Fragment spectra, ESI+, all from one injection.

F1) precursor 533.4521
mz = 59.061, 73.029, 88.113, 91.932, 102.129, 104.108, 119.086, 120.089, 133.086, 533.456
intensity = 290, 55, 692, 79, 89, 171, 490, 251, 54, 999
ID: Ion formula probably C32H62NaO4+. This ion alone may not settle the call. RT = 264 s

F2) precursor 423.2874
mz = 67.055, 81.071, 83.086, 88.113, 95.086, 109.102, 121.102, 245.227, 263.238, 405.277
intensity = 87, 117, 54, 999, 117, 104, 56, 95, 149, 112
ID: Mass differences fit H2O to 405.277. By mass alone: 121.102 C9H13+, 109.102 C8H13+, 95.086 C7H11+, 88.113 C5H14N+, 83.086 C6H11+, 81.071 C6H9+, 67.055 C5H7+. Tentative formulas, best first: C23H39N2O5+ 0.46. RT = 265 s

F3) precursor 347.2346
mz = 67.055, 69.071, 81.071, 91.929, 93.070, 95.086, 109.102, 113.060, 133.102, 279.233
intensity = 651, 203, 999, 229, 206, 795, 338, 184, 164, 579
annotation = C5H7+, C5H9+, C6H9+, -, C7H9+, C7H11+, C8H13+, C6H9O2+, C10H13+, C18H31O2+
ID: Likely formula C19H35ClO3 ([M+H]+, ion C19H36ClO3+). This ion alone may not settle the call. RT = 265 s

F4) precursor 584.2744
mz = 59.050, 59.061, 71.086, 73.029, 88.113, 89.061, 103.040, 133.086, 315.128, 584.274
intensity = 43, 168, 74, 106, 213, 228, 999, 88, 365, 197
annotation = C3H7O+, -, C5H11+, C3H5O2+, -, -, C4H7O3+, -, C17H25Cl2O+, precursor
ID: Ion formula probably C27H48Cl2NO8+. RT = 265 s

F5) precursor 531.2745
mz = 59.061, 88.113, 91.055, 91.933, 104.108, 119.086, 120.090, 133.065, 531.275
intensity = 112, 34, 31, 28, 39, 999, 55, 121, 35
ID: By mass alone: 119.086 C9H11+, 59.061 C2H7N2+. RT = 266 s

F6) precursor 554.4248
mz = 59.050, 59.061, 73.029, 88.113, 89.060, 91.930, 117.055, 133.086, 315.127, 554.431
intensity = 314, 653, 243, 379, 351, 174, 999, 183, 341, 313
annotation = C3H7O+, -, C3H5O2+, -, C4H9O2+, -, C5H9O3+, C6H13O3+, -, precursor
ID: Ion formula probably C28H60NO9+. RT = 266 s

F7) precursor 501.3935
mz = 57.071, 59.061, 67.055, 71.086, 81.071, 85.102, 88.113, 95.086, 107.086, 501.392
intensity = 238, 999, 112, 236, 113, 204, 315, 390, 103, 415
annotation = C4H9+, -, C5H7+, C5H11+, C6H9+, C6H13+, -, C7H11+, C8H11+, precursor
ID: The ion is C32H53O4+. This scan alone may not settle the call. RT = 266 s

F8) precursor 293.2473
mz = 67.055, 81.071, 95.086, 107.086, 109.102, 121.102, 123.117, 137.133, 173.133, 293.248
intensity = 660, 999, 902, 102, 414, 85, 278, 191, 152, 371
annotation = C5H7+, C6H9+, C7H11+, C8H11+, C8H13+, C9H13+, C9H15+, C10H17+, -, precursor
ID: A weak lead: FA 18:3 methyl ester, C19H32O2, [M+H]+. RT = 266 s

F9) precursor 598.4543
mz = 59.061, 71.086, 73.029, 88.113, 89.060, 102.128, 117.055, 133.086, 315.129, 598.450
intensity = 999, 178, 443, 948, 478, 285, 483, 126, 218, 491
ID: By mass alone: 117.055 C5H9O3+, 102.128 C6H16N+, 89.060 C4H9O2+, 88.113 C5H14N+, 73.029 C3H5O2+, 71.086 C5H11+, 59.061 C2H7N2+. Often a marker: 89.060 (polyethylene glycol unit); isomers are possible. RT = 267 s

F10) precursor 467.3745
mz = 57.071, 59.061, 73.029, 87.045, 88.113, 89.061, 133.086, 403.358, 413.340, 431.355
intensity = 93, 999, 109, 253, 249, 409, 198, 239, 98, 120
annotation = C4H9+, -, C3H5O2+, C4H7O2+, -, -, -, C27H47O2+, -, C28H47O3+
ID: Ion formula probably C28H51O5+. This scan alone may not settle the call. RT = 267 s

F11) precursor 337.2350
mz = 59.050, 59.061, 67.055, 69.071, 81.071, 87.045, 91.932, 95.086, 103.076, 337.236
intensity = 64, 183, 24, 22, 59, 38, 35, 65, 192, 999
annotation = C3H7O+, -, C5H7+, C5H9+, C6H9+, C4H7O2+, -, C7H11+, C5H11O2+, precursor
ID: [M+Na]+ of C18H34O4, probably Dibutyl sebacate, CCCCOC(=O)CCCCCCCCC(=O)OCCCC. This ion alone may not settle the call. RT = 267 s

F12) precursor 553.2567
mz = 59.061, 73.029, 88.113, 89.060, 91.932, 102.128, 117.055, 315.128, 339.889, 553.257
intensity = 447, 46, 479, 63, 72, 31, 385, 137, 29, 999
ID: By mass alone: 117.055 C5H9O3+, 102.128 C6H16N+, 89.060 C4H9O2+, 88.113 C5H14N+, 73.029 C3H5O2+, 59.061 C2H7N2+. RT = 268 s

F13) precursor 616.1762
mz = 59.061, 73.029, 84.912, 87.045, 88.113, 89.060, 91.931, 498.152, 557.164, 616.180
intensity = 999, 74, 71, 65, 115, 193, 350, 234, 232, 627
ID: By mass alone: 89.060 C4H9O2+, 88.113 C5H14N+, 87.045 C4H7O2+, 73.029 C3H5O2+, 59.061 C2H7N2+. Often a marker: 89.060 (polyethylene glycol unit); isomers are possible. RT = 268 s

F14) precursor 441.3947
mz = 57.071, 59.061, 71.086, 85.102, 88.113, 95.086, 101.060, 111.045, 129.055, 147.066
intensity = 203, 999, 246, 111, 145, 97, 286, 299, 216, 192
annotation = C4H9+, -, C5H11+, C6H13+, -, C7H11+, C5H9O2+, C6H7O2+, C6H9O3+, C6H11O4+
ID: Likely formula C27H52O4 ([M+H]+, ion C27H53O4+). RT = 269 s

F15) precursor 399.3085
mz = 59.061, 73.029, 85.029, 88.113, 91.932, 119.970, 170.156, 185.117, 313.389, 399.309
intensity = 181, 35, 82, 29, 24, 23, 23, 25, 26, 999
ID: The ion is C21H44NaO5+. This ion alone may not settle the call. RT = 270 s

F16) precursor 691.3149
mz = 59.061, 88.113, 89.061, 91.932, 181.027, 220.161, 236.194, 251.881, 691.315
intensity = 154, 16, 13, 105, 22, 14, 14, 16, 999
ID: Ion formula probably C34H54NaO9P2+. This ion alone may not settle the call. RT = 270 s

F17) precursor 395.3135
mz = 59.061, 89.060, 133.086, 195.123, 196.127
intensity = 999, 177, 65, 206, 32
annotation = C2H7N2+, C4H9O2+, C6H13O3+, C8H19O5+, -
ID: Ion formula probably C19H43N2O6+. This ion alone may not settle the call. RT = 272 s

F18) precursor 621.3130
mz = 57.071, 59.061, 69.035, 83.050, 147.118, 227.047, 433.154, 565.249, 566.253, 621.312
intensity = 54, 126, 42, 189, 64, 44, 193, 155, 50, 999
annotation = C4H9+, -, -, C5H7O+, C11H15+, C10H12O4P+, C19H31O7P2+, C29H43O7P2+, -, precursor
ID: Ion formula probably C33H51O7P2+. RT = 272 s.
Candidates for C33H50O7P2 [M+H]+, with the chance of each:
  30% CC(C)(C)c1ccc(OP2OCC3(CO2)COP(=O)(Oc2ccc(C(C)(C)C)cc2C(C)(C)C)OC3)c(C(C)(C)C)c1
  70% none of these

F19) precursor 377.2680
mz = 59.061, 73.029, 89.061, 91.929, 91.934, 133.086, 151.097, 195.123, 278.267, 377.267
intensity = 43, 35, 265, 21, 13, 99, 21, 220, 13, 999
annotation = -, C3H5O2+, -, -, -, -, C6H15O4+, -, -, precursor
ID: A weak lead: MG 18:2, C21H38O4, [M+Na]+. This ion alone may not settle the call. RT = 273 s

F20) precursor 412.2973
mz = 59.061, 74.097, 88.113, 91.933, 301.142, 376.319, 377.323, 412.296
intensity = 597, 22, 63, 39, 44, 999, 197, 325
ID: By mass alone: 88.113 C5H14N+, 59.061 C2H7N2+. RT = 273 s

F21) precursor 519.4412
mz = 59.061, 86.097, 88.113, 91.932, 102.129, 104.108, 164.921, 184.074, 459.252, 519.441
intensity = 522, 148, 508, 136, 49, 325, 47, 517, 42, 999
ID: By mass alone: 104.108 C5H14NO+, 102.129 C6H16N+, 88.113 C5H14N+, 86.097 C5H12N+, 59.061 C2H7N2+. Often a marker: 104.108 (choline); isomers are possible. RT = 275 s

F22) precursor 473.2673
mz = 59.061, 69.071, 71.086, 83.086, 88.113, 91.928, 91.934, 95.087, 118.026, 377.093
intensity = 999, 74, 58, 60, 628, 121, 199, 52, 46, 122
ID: By mass alone: 95.087 C7H11+, 88.113 C5H14N+, 83.086 C6H11+, 71.086 C5H11+, 69.071 C5H9+, 59.061 C2H7N2+. RT = 276 s

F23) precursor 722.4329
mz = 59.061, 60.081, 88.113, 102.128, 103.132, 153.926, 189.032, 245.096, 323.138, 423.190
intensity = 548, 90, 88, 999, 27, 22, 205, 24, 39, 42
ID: By mass alone: 102.128 C6H16N+, 88.113 C5H14N+, 60.081 C3H10N+, 59.061 C2H7N2+. RT = 276 s

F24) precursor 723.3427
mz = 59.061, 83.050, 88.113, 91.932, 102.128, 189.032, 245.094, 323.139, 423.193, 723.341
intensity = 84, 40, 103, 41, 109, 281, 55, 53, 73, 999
annotation = -, C5H7O+, -, -, -, -, -, -, -, precursor
ID: Ion formula probably C35H58NaO10P2+. This ion alone may not settle the call. RT = 277 s

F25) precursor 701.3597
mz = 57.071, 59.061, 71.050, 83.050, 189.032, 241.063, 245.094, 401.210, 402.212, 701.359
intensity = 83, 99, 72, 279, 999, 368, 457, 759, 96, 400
annotation = C4H9+, -, C4H7O+, C5H7O+, C7H10O4P+, C11H14O4P+, C11H18O4P+, C20H34O6P+, -, precursor
ID: Ion formula probably C35H59O10P2+. RT = 277 s.
Candidates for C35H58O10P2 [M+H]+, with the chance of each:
  14% COP(=O)(OCC(CO)(CO)COP(=O)(OC)Oc1ccc(C(C)(C)C)cc1C(C)(C)C)Oc1ccc(C(C)(C)C)cc1C(C)(C)C (in silico)
  86% none of these

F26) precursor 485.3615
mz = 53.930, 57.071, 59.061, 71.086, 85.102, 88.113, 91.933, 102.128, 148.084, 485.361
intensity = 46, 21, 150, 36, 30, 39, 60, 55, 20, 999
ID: By mass alone: 102.128 C6H16N+, 88.113 C5H14N+, 85.102 C6H13+, 71.086 C5H11+, 59.061 C2H7N2+, 57.071 C4H9+. RT = 278 s

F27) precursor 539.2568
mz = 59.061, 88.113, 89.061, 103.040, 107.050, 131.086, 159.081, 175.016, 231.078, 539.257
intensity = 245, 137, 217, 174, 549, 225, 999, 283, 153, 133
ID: By mass alone: 131.086 C10H11+, 103.040 C4H7O3+, 89.061 C4H9O2+, 88.113 C5H14N+, 59.061 C2H7N2+. Often a marker: 89.061 (polyethylene glycol unit); isomers are possible. RT = 278 s

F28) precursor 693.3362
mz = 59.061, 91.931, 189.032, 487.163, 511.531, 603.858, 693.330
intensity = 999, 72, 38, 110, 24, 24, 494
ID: By mass alone: 59.061 C2H7N2+. Tentative formulas, best first: C36H50N2NaO10+ 0.11. RT = 279 s

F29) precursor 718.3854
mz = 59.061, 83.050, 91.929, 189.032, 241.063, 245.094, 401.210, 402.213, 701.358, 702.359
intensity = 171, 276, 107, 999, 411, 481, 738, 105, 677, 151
annotation = -, C5H7O+, -, C7H10O4P+, C11H14O4P+, C11H18O4P+, C20H34O6P+, -, C35H59O10P2+, C34H58NO10P2+
ID: Likely formula C35H58O10P2 ([M+NH4]+, ion C35H62NO10P2+). RT = 279 s.
Candidates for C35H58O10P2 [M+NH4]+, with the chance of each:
  13% COP(=O)(OCC(CO)(CO)COP(=O)(OC)Oc1ccc(C(C)(C)C)cc1C(C)(C)C)Oc1ccc(C(C)(C)C)cc1C(C)(C)C (in silico)
  87% none of these

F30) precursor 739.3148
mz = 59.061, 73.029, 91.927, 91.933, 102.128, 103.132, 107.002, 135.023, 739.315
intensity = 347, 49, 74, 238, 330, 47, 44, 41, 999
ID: Ion formula probably C35H58KO10P2+. This ion alone may not settle the call. RT = 279 s

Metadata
Organism: Homo sapiens
Acquired on: Q-Exactive
Preparation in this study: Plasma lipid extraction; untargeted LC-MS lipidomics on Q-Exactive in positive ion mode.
Material: plasma
Method: positive mode LC-MS, Q-Exactive
Clinical group: early-stage lung cancer
Study: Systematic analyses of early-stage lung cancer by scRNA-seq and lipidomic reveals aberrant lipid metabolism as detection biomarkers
